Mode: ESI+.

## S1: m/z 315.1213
<93.070, 9> "C7H9+"
<105.032, 100> "C7H5O+"
<105.070, 10> "C8H9+"
<106.037, 16>
<121.070, 7>
<136.125, 7>
<149.059, 51> "C9H9O2+"
<150.060, 12>
<157.103, 5>
<163.115, 6>
<165.087, 5>
<167.027, 6>
<169.057, 8>
<173.049, 6>
<178.052, 5>
<226.895, 6>
<281.262, 6>
<288.190, 6>
Assignment: Tentatively Diethylene glycol dibenzoate, O=C(OCCOCCOC(=O)c1ccccc1)c1ccccc1 or a related isomer (C18H18O5, [M+H]+). Observed at 5.9 min.
Structure candidates for C18H18O5 [M+H]+, most likely first: Diethylene glycol dibenzoate, O=C(OCCOCCOC(=O)c1ccccc1)c1ccccc1, p=43%; 2-[2-(2-benzoyloxyethoxy)ethyl]benzoic acid, O=C(OCCOCCc1ccccc1C(=O)O)c1ccccc1, p=3%; something else, p=54%

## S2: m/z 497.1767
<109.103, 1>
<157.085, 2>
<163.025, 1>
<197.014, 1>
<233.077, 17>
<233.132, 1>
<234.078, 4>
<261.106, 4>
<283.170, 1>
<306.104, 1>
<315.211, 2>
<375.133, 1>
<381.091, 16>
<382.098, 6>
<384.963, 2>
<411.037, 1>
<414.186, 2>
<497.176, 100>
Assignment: Best ion formula, uncertain: C25H30NaO9+. This scan alone may not settle the call. Observed at 6.0 min.

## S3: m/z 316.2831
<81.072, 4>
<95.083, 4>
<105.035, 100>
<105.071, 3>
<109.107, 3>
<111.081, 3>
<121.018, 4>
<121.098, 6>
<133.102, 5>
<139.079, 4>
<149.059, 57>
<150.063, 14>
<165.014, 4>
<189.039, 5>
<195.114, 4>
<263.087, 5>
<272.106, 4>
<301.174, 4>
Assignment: Best ion formula, uncertain: C18H38NO3+. This scan alone may not settle the call. Observed at 6.0 min.

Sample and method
Sample origin: Homo sapiens
Instrument: maXis
Study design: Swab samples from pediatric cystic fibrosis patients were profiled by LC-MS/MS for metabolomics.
Method: maXis LC-MS/MS
Clinical group: pediatric cystic fibrosis
Study: Pediatric CF samples
